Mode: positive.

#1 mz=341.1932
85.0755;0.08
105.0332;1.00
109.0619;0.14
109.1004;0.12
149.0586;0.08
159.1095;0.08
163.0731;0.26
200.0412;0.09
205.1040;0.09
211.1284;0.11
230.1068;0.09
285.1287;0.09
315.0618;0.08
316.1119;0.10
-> By mass alone: 109.1004 C8H13+, 85.0755 C4H9N2+. No confident formula. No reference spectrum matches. Observed at 371 s.

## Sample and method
Organism or sample type: Homo sapiens
Instrument: maXis
Study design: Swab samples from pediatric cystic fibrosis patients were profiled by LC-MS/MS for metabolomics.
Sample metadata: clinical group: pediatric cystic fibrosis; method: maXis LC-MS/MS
Dataset: Pediatric CF samples
Tags: Cystic fibrosis, pediatric
